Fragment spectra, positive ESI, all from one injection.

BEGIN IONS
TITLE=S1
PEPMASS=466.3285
81.070 1
83.084 1
86.108 1
98.978 2
117.075 2
142.021 2
155.010 5 C3H8O5P+
183.044 1
198.060 1
246.124 1
265.101 1
267.159 1
268.307 1
294.257 2
294.316 41 C20H40N+
295.319 7
296.322 2
312.326 17 C20H42NO+
314.335 1
341.162 1
376.679 1
392.286 4
393.289 1
402.251 1
423.093 1
423.284 1
425.302 3 C21H46O6P+ (loss of C2H3N)
434.238 1
445.362 1
448.318 6 C23H47NO5P+ (loss of H2O)
449.321 1
450.323 2
455.785 1
463.301 7
464.307 6
466.329 100 C23H49NO6P+ precursor
END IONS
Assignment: C23H49NO6P+; most likely C23H48NO6P as [M+H]+. No structure assigned. Likely class: Glycerophospholipids. Estimated probability 0.89. Observed at 5.6 min.

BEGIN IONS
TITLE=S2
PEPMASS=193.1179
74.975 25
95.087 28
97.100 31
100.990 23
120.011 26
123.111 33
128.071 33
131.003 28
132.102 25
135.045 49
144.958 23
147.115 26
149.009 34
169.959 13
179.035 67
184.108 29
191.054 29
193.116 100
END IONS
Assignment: Low-mass fragments fit 132.102 C6H14NO2+. Formula: undetermined. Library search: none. Observed at 5.9 min.

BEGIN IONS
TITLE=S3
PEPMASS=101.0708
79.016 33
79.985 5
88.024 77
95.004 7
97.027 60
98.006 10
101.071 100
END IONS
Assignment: C4H9N2O+; most likely C4H8N2O as [M+H]+. No structure assigned. Much of the strong signal is not assigned to this ion. Observed at 6.0 min.

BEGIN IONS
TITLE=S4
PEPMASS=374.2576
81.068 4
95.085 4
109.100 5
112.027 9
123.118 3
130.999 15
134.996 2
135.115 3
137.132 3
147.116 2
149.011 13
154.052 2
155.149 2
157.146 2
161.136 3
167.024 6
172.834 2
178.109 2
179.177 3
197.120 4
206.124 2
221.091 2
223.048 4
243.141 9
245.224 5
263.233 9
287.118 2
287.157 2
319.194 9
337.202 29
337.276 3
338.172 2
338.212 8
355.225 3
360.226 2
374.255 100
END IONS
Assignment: Low-mass fragments fit 147.116 C11H15+, 137.132 C10H17+, 109.100 C8H13+, 95.085 C7H11+. Formula: undetermined. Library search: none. Observed at 6.1 min.

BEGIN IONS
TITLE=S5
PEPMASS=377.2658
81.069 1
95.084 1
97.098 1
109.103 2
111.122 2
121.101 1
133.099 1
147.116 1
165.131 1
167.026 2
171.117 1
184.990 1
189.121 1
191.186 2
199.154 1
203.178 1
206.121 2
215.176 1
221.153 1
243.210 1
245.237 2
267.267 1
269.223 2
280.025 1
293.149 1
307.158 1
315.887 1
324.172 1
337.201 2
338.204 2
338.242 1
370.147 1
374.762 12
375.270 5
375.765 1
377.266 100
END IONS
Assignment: Low-mass fragments fit 171.117 C13H15+, 147.116 C11H15+, 121.101 C9H13+, 81.069 C6H9+. Formula: undetermined. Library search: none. Observed at 6.0 min.

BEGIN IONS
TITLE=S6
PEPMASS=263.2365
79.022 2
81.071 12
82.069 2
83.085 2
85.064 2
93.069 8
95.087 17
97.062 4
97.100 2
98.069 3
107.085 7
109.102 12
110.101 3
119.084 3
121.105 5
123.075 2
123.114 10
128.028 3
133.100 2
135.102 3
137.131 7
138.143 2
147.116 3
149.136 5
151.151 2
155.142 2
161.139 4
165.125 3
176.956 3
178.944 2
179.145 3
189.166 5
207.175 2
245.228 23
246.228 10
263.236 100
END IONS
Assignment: The ion is C18H31O+. This scan alone may not settle the call. Observed at 6.3 min.

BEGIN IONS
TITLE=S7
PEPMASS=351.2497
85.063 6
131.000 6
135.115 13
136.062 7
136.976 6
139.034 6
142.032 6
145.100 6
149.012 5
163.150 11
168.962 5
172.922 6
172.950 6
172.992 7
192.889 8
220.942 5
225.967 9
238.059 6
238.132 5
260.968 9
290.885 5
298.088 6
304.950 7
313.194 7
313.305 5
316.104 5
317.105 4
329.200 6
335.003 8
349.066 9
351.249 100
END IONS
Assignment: The ion is C19H36NaO4+. This ion alone may not settle the call. Observed at 5.9 min.

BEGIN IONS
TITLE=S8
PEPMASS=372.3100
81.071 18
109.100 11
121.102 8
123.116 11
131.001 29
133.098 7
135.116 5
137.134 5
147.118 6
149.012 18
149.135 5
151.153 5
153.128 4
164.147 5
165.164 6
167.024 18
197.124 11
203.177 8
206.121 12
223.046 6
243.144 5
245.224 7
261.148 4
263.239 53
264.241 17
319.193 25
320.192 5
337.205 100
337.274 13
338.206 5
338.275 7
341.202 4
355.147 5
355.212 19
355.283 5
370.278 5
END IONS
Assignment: Ion formula probably C21H42NO4+. This ion alone may not settle the call. Much of the strong signal is not assigned to this ion. Observed at 6.3 min.

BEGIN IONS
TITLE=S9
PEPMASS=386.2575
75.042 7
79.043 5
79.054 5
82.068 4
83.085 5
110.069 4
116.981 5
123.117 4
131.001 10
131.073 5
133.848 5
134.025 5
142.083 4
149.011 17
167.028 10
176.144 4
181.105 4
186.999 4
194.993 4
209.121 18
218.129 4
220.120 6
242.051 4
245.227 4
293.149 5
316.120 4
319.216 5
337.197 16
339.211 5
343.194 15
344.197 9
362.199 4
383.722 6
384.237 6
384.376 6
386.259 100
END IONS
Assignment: Low-mass fragments fit 123.117 C9H15+, 83.085 C6H11+, 79.054 C6H7+. Formula: undetermined. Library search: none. Observed at 6.2 min.

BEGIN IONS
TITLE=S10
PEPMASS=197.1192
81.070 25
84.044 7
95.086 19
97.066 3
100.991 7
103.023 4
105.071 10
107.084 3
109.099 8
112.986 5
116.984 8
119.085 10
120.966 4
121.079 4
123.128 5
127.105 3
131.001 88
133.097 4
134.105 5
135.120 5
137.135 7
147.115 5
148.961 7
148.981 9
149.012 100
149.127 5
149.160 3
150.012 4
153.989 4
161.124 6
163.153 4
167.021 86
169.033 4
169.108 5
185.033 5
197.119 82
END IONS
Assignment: Low-mass fragments fit 95.086 C7H11+. Formula: undetermined. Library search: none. Observed at 6.3 min.

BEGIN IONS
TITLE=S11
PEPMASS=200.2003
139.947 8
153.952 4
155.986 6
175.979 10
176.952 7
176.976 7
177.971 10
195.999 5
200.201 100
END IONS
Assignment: Ion formula probably C12H26NO+. Observed at 5.6 min.

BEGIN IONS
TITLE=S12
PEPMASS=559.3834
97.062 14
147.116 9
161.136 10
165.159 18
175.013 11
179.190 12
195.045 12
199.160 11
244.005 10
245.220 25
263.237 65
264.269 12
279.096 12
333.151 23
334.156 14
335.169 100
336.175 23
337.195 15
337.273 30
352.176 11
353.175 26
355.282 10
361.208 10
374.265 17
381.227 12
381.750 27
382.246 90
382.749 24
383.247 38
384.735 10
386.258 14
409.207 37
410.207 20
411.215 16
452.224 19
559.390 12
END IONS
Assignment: Low-mass fragments fit 147.116 C11H15+. Formula: undetermined. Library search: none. Observed at 6.3 min.

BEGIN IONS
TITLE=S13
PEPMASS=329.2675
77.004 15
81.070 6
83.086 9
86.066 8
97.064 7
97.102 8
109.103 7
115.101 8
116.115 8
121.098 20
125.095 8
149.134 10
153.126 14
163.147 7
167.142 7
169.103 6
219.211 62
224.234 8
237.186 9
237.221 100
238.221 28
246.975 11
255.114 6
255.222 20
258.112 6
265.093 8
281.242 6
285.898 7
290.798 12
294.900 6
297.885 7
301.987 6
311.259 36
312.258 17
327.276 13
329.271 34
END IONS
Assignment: A weak lead: MG 16:1, C19H36O4, [M+H]+. Observed at 5.9 min.

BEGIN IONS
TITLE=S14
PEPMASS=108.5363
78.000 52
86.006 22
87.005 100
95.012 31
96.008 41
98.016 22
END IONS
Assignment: Formula: undetermined. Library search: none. Observed at 5.7 min.

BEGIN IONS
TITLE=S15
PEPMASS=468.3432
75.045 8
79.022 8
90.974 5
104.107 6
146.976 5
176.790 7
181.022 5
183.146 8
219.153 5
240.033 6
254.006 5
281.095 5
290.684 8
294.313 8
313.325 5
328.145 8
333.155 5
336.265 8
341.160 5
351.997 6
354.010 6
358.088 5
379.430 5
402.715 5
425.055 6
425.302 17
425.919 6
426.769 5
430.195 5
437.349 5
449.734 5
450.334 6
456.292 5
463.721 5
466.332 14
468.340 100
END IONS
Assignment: Ion formula probably C23H51NO6P+. Observed at 5.6 min.

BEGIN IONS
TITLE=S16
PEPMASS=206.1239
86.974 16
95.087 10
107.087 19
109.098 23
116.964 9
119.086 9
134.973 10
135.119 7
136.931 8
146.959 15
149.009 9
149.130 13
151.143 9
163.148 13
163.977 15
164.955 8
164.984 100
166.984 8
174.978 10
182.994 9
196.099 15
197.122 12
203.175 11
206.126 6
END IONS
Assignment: Formula: undetermined. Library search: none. Observed at 6.2 min.

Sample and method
Source: Mus musculus
Mass spectrometer: Bruker impact HD (Q-TOF)
Preparation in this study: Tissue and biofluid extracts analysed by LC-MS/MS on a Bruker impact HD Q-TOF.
Run details: time: embryonic day 17.5
Data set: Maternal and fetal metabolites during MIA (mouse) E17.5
